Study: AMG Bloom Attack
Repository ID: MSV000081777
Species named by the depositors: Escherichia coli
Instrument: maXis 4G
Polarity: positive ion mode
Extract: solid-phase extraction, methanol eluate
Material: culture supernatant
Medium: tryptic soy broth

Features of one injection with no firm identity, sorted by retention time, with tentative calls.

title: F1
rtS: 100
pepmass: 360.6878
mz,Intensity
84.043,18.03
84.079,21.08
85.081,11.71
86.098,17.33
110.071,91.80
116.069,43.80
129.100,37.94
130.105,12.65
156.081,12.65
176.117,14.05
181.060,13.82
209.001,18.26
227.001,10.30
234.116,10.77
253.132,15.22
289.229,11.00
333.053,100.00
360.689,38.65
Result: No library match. Formula: undetermined. By mass alone: 156.081 C11H10N+, 116.069 C5H10NO2+, 84.079 C5H10N+. Often a marker: 84.079 (lysine or pipecolate immonium); isomers are possible.

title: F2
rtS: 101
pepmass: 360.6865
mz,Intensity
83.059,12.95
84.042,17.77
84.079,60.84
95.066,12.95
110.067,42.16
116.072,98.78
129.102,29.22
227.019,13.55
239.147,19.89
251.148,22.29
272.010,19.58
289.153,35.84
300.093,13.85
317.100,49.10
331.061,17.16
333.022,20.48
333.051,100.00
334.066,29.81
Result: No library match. Formula: undetermined. By mass alone: 116.072 C5H10NO2+, 84.079 C5H10N+. Often a marker: 84.079 (lysine or pipecolate immonium); isomers are possible.

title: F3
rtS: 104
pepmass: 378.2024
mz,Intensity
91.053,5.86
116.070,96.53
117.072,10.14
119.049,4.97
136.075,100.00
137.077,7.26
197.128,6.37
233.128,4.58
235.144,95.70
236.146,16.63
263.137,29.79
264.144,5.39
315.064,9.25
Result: [M+H]+ of C19H27N3O5; a weak lead is Tyr-Val-Pro, CC(C)C(NC(=O)C(N)Cc1ccc(O)cc1)C(=O)N1CCCC1C(=O)O or something close to it. Estimated probability 0.52.
Ranked candidates for C19H27N3O5 [M+H]+: Val-Tyr-Pro, CC(C)C(N)C(=O)NC(Cc1ccc(O)cc1)C(=O)N1CCCC1C(=O)O, p=27%; Tyr-Val-Pro, CC(C)C(NC(=O)C(N)Cc1ccc(O)cc1)C(=O)N1CCCC1C(=O)O, p=20%; other, p=53%

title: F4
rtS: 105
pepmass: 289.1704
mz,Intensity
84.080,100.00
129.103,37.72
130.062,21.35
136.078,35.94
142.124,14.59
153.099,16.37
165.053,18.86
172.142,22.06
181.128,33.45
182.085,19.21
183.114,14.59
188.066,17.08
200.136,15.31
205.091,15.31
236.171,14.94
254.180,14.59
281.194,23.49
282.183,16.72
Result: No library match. Formula: undetermined. By mass alone: 129.103 C6H13N2O+, 84.080 C5H10N+. Often a marker: 84.080 (lysine or pipecolate immonium); isomers are possible.

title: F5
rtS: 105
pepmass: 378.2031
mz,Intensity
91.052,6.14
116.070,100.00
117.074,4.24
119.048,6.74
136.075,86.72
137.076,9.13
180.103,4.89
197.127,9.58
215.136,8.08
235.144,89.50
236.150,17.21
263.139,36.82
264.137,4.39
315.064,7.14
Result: [M+H]+ of C19H27N3O5; a weak lead is Tyr-Val-Pro, CC(C)C(NC(=O)C(N)Cc1ccc(O)cc1)C(=O)N1CCCC1C(=O)O or something close to it. Class: Carboxylic acids and derivatives. Estimated probability 0.52.
Ranked candidates for C19H27N3O5 [M+H]+: Val-Tyr-Pro, CC(C)C(N)C(=O)NC(Cc1ccc(O)cc1)C(=O)N1CCCC1C(=O)O, p=27%; Tyr-Val-Pro, CC(C)C(NC(=O)C(N)Cc1ccc(O)cc1)C(=O)N1CCCC1C(=O)O, p=20%; other, p=53%

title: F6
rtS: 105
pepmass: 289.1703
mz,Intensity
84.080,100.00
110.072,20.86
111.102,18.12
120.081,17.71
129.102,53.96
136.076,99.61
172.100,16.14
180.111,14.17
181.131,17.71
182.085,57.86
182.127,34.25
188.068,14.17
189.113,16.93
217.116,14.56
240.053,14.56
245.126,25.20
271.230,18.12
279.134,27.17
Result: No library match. Formula: undetermined. By mass alone: 120.081 C8H10N+, 84.080 C5H10N+. Often a marker: 120.081 (phenylalanine immonium), 84.080 (lysine or pipecolate immonium); isomers are possible.

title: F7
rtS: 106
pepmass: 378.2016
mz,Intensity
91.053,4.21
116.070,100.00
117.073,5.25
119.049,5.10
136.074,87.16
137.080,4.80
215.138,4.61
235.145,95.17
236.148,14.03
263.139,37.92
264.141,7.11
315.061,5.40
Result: Fragments: 136.074 C8H10NO+, 116.070 C5H10NO2+. [M+H]+ of C19H27N3O5; a weak lead is Tyr-Val-Pro, CC(C)C(NC(=O)C(N)Cc1ccc(O)cc1)C(=O)N1CCCC1C(=O)O or something close to it. Estimated probability 0.70.
Ranked candidates for C19H27N3O5 [M+H]+: Tyr-Val-Pro, CC(C)C(NC(=O)C(N)Cc1ccc(O)cc1)C(=O)N1CCCC1C(=O)O, p=70%; Val-Tyr-Pro, CC(C)C(N)C(=O)NC(Cc1ccc(O)cc1)C(=O)N1CCCC1C(=O)O, p=12%; other, p=18%

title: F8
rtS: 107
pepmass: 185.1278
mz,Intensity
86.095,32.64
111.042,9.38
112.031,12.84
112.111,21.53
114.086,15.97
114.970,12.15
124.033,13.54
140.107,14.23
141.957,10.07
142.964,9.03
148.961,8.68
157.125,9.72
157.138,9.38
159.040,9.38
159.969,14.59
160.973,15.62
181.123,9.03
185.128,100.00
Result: Best ion formula, uncertain: C9H17N2O2+.

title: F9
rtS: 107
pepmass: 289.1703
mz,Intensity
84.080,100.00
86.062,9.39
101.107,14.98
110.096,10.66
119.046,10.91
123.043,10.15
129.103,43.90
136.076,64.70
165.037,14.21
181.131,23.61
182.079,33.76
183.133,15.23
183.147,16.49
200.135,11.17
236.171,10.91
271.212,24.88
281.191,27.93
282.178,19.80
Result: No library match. Formula: undetermined. By mass alone: 129.103 C6H13N2O+, 110.096 C7H12N+, 101.107 C5H13N2+, 84.080 C5H10N+. Often a marker: 84.080 (lysine or pipecolate immonium); isomers are possible.

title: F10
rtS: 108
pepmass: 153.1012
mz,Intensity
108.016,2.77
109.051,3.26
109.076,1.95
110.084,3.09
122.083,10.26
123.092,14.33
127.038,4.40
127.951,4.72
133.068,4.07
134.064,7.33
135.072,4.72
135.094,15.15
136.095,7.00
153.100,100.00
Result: Composition C8H13N2O+; not identified further. This scan alone may not settle the call.

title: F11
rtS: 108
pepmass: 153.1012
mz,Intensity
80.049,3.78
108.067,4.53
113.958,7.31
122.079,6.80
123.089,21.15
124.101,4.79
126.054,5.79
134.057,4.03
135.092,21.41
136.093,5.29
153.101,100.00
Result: Best ion formula, uncertain: C8H13N2O+. This scan alone may not settle the call.

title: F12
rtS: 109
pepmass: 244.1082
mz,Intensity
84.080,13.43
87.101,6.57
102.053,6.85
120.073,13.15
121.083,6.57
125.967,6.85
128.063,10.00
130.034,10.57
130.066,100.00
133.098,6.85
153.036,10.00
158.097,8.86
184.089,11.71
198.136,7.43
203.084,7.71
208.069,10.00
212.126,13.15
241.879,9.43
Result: Best ion formula, uncertain: C13H14N3O2+. Estimated probability 0.59.

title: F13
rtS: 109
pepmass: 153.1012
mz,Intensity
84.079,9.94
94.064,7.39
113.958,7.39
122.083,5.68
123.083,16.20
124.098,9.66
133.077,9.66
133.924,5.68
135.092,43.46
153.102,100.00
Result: Best ion formula, uncertain: C8H13N2O+. Estimated probability 0.51.
Ranked candidates for C8H12N2O [M+H]+: 2,3,3a,4,5,8a-hexahydro-1H-pyrrolo[3,2-c]azepin-8-one, O=C1C=CNCC2CCNC12, p=17%; (3,5,6-trimethylpyrazin-2-yl)methanol, Cc1nc(C)c(CO)nc1C, p=5%; other, p=78%

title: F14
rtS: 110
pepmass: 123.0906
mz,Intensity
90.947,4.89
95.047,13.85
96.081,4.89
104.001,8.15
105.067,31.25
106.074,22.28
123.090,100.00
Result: Ion C7H11N2+, likely [M+H]+ of C7H10N2; structure open.

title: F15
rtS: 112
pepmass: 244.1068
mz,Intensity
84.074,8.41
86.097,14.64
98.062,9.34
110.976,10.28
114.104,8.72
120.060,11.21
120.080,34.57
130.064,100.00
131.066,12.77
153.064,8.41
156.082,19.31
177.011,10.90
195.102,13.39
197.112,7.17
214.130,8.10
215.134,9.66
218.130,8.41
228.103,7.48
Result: Best ion formula, uncertain: C13H14N3O2+. This scan alone may not settle the call. Estimated probability 0.69.

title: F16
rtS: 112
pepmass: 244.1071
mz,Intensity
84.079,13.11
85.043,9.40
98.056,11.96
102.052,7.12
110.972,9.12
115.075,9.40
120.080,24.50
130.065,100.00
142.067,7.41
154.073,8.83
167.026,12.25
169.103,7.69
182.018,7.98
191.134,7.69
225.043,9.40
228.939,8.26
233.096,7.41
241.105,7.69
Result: Best ion formula, uncertain: C13H14N3O2+. This scan alone may not settle the call. Estimated probability 0.68.

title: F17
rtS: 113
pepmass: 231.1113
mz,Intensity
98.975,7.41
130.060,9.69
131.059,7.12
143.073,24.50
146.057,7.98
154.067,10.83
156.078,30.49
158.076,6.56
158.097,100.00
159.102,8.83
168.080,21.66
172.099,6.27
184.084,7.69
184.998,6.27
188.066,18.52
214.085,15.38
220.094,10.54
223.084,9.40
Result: Fragments: 214.085 C13H12NO2+, 168.080 C12H10N+, 158.097 C11H12N+. Likely Tetrahydroharman-3-carboxylic acid, CC1NC(C(=O)O)Cc2c1[nH]c1ccccc21 (C13H14N2O2, [M+H]+). Class: Harmala alkaloids. Estimated probability 0.81.
Ranked candidates for C13H14N2O2 [M+H]+: Tetrahydroharman-3-carboxylic acid, CC1NC(C(=O)O)Cc2c1[nH]c1ccccc21, p=81%; other, p=19%

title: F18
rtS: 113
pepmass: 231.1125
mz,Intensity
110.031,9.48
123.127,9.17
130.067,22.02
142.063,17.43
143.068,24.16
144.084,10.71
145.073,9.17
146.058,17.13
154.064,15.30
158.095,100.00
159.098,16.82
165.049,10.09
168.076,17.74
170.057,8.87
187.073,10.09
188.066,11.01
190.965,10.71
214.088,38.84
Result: Ion C13H15N2O2+, likely [M+H]+ of C13H14N2O2; structure open. Estimated probability 0.82.
Ranked candidates for C13H14N2O2 [M+H]+: Tetrahydroharman-3-carboxylic acid, CC1NC(C(=O)O)Cc2c1[nH]c1ccccc21, p=35%; other, p=65%

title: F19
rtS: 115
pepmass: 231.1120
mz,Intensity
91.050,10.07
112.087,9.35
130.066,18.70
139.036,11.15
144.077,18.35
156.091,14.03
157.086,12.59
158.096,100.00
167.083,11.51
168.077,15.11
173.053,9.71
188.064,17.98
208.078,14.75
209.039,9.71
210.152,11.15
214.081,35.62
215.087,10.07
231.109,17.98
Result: Main product ions: 158.096 C11H12N+, 91.050 C2H7N2O2+. Ion C13H15N2O2+, likely [M+H]+ of C13H14N2O2; structure open.

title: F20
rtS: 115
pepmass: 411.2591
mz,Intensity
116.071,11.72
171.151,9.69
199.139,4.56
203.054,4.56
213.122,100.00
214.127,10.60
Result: Likely CC(C)C(N)C(=O)NC(C(=O)N1CCCC1C(=O)N1CCCC1C(=O)O)C(C)C or a close isomer (C20H34N4O5, [M+H]+). Estimated probability 0.74.
Ranked candidates for C20H34N4O5 [M+H]+: CC(C)C(N)C(=O)NC(C(=O)N1CCCC1C(=O)N1CCCC1C(=O)O)C(C)C, p=74%; other, p=26%

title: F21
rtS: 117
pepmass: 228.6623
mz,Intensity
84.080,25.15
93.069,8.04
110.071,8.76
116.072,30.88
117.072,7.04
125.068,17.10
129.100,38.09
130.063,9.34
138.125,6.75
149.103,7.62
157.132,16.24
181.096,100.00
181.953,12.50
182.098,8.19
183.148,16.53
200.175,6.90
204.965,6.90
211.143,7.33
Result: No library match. Formula: undetermined.

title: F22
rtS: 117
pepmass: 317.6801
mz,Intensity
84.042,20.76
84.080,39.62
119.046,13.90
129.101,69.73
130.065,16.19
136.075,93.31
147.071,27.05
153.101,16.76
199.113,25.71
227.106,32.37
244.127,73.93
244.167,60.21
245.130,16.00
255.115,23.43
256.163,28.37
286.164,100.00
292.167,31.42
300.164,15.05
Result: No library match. Formula: undetermined. By mass alone: 84.080 C5H10N+. Often a marker: 84.080 (lysine or pipecolate immonium); isomers are possible.

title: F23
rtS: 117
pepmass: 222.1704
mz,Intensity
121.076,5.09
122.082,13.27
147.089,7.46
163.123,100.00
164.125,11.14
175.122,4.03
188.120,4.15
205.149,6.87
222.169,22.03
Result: Ion C11H20N5+, likely [M+H]+ of C11H19N5; structure open. This scan alone may not settle the call. Estimated probability 0.89.

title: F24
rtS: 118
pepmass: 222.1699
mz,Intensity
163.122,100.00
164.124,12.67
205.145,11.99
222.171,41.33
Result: Ion C11H20N5+, likely [M+H]+ of C11H19N5; structure open. This scan alone may not settle the call. Estimated probability 0.88.

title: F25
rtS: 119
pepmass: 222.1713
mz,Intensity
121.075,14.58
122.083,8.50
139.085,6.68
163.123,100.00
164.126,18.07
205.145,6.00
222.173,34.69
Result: Ion C11H20N5+, likely [M+H]+ of C11H19N5; structure open. This scan alone may not settle the call. Estimated probability 0.89.
